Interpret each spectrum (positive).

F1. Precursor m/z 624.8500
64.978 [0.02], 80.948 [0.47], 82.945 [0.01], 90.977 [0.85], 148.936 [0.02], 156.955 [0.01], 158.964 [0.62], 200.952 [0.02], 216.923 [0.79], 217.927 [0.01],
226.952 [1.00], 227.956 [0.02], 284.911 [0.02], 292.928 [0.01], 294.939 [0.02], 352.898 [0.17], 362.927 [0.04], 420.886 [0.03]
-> Likely inorganic or metal-containing ion. Estimated probability 0.80. It comes off at 0.3 min.

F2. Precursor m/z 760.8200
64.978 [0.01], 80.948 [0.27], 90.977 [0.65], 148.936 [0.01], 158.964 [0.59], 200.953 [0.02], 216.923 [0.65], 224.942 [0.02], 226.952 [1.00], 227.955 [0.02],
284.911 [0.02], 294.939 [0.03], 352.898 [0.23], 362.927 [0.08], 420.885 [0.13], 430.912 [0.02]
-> Probably not a sample metabolite as such: salt cluster ion, C10H10O20ClNa12+. Estimated probability 0.74. It comes off at 0.3 min.

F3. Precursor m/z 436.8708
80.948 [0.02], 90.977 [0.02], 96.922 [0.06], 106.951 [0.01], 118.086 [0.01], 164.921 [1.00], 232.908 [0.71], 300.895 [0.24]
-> Likely inorganic or metal-containing ion. Estimated probability 0.80. It comes off at 0.3 min.

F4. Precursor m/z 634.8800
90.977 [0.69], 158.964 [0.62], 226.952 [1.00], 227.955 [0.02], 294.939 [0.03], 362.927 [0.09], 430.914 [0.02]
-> Likely inorganic or metal-containing ion. Estimated probability 0.80. It comes off at 0.3 min.

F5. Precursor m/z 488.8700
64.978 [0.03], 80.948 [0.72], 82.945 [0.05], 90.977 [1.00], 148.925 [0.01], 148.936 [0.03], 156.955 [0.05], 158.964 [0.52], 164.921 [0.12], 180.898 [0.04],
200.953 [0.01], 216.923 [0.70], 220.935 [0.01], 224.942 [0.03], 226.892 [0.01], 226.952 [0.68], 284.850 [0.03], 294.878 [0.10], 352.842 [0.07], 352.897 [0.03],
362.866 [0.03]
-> Likely inorganic or metal-containing ion. Estimated probability 0.80. It comes off at 0.3 min.

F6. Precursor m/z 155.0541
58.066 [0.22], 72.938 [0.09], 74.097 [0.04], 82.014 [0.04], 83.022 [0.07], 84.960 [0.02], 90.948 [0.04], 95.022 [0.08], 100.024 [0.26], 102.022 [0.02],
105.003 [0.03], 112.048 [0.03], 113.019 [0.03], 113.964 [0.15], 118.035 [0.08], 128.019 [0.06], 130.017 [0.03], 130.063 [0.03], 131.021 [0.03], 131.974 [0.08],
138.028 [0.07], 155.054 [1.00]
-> Likely inorganic or metal-containing ion. A better scan would help confirm this. Estimated probability 0.78. It comes off at 0.3 min.

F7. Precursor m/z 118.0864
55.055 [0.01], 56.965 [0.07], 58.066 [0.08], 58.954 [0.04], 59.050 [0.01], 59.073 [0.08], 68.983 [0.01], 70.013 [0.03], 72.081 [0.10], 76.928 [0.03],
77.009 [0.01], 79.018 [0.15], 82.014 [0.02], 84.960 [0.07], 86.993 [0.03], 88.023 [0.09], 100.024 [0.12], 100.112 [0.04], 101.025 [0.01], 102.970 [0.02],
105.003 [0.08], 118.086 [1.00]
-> Tentative composition C5H12NO2+. It comes off at 0.3 min.

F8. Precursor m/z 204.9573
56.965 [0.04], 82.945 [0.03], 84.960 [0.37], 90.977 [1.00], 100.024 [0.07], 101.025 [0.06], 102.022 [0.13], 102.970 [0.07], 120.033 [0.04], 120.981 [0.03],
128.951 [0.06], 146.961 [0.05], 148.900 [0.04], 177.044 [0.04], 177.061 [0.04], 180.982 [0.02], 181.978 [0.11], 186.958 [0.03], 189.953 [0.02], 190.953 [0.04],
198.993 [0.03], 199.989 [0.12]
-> Likely inorganic or metal-containing ion. A better scan would help confirm this. Estimated probability 0.78. It comes off at 0.3 min.

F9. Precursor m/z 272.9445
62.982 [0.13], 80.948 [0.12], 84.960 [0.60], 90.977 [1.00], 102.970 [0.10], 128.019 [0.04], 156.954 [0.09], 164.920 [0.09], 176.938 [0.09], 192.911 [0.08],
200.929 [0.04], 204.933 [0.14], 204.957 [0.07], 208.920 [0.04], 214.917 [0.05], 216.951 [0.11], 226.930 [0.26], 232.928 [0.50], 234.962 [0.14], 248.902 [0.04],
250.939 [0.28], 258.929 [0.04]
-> Likely inorganic or metal-containing ion. Estimated probability 0.80. It comes off at 0.3 min.

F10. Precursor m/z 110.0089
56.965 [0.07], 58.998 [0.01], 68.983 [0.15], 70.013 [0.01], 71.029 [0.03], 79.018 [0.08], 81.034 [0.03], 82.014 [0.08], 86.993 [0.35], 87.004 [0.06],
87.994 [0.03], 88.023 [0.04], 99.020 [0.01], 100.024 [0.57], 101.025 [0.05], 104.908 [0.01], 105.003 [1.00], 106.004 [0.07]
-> Probably not a sample metabolite as such: magnesium adduct ion, MgC3H4NO2+. Estimated probability 0.88. It comes off at 0.3 min.

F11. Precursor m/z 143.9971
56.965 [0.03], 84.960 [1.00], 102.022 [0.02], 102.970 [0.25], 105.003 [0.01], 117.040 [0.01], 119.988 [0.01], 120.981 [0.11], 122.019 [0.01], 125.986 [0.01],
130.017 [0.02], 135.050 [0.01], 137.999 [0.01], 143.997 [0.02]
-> Likely inorganic or metal-containing ion. Estimated probability 0.80. It comes off at 0.3 min.

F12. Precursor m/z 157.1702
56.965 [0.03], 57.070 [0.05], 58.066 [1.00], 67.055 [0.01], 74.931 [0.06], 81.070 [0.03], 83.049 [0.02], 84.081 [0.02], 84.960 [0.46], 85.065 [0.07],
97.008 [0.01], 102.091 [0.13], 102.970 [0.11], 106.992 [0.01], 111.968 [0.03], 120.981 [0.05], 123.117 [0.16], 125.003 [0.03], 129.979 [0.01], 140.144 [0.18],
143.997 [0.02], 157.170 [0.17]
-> [M+H]+ of C9H20N2; best candidate, uncertain: 4-Amino-2,2,6,6-tetramethylpyridine, CC1(C)CC(N)CC(C)(C)N1. Estimated probability 0.64. It comes off at 0.3 min.
Ranked candidates for C9H20N2 [M+H]+: 4-Amino-2,2,6,6-tetramethylpyridine, CC1(C)CC(N)CC(C)(C)N1: 64%; none of these: 36%
Peak formulas, by exact mass: m/z 57.070 C4H9+; m/z 58.066 C3H8N+ loss of C6H13N; m/z 140.144 C9H18N+ loss of NH3; m/z 157.170 C9H21N2+ precursor

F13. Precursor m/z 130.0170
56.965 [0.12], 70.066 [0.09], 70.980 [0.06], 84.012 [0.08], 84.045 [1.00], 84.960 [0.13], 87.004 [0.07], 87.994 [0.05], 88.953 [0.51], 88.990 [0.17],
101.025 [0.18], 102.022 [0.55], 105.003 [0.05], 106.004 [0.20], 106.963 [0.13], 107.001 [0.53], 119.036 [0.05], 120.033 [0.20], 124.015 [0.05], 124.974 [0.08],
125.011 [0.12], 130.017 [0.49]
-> Losses from the precursor: CO to 102.022, C2H7N to 84.960. It comes off at 0.3 min.

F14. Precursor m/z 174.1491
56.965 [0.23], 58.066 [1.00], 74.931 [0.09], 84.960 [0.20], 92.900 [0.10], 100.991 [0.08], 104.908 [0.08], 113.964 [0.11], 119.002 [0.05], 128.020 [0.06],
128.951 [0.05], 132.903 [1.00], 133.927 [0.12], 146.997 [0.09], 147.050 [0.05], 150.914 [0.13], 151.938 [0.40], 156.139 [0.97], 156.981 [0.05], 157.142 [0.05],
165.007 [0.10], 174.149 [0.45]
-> Likely formula C9H19NO2 ([M+H]+, ion C9H20NO2+). It comes off at 0.3 min.

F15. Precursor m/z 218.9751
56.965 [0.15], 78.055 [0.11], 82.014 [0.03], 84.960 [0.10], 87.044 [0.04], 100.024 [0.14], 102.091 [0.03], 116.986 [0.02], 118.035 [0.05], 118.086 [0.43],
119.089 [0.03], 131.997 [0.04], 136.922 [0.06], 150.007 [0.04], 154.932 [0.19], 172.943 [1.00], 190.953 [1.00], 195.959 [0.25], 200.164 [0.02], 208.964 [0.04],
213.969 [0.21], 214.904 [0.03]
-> Likely inorganic or metal-containing ion. Estimated probability 0.80. It comes off at 0.4 min.

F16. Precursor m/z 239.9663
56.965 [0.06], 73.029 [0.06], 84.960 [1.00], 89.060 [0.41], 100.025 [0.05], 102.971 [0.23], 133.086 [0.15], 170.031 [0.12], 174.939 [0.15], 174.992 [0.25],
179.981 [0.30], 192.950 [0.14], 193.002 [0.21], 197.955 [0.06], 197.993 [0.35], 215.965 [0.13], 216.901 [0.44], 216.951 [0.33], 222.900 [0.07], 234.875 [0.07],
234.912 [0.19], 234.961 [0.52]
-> Likely inorganic or metal-containing ion. Estimated probability 0.65. It comes off at 0.4 min.

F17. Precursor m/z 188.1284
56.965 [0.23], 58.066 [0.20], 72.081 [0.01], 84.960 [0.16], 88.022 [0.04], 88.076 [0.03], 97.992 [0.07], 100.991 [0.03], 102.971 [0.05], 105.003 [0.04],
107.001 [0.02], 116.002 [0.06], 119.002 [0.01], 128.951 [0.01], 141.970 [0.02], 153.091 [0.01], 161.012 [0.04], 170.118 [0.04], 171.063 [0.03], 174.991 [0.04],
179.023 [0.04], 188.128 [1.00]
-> Tentative composition C9H18NO3+. It comes off at 0.4 min.

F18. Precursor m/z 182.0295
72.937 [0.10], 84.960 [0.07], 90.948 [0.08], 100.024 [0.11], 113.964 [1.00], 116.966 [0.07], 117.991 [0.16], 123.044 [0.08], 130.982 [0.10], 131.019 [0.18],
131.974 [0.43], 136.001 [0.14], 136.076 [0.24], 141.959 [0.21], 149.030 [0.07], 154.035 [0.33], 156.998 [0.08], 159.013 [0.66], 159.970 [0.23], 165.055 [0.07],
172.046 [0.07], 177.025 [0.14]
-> Losses from the precursor: CO to 154.035. It comes off at 0.4 min.

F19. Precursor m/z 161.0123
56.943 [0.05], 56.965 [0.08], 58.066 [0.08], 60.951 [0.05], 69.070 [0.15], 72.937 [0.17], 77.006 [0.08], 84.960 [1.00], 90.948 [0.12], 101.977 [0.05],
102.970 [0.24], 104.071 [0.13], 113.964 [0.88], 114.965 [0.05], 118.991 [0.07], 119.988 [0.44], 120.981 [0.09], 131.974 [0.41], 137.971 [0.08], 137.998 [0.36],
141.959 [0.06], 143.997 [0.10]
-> Likely inorganic or metal-containing ion. Estimated probability 0.80. It comes off at 0.4 min.

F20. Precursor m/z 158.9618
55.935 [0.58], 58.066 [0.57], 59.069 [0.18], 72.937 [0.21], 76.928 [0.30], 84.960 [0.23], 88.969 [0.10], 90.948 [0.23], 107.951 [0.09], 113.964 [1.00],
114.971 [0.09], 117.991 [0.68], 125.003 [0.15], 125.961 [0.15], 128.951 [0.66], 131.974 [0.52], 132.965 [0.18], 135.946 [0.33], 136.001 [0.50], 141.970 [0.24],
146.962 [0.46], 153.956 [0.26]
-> Likely inorganic or metal-containing ion. Estimated probability 0.80. It comes off at 0.4 min.

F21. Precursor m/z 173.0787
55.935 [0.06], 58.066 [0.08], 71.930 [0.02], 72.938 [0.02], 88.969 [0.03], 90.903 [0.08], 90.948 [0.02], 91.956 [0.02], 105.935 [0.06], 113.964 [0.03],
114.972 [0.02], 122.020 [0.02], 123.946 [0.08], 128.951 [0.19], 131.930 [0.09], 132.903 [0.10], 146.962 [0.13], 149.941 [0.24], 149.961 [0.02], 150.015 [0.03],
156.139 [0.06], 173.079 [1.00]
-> Composition C6H14NaO4+; not identified further. Another ion of the same compound would help confirm this. It comes off at 0.4 min.

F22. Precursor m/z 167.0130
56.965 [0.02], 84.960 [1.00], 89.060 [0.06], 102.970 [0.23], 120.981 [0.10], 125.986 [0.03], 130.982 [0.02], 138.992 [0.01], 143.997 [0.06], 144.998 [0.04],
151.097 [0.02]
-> Likely inorganic or metal-containing ion. Estimated probability 0.80. It comes off at 0.4 min.

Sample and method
Source given for the study: environmental samples
MS platform: Q Exactive
Study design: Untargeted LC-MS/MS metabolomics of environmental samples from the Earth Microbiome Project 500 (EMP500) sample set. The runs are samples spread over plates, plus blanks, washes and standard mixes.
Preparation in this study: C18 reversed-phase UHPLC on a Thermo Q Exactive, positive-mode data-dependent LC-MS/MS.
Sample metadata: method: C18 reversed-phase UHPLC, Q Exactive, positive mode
Study: EMP 500 Metabolomics
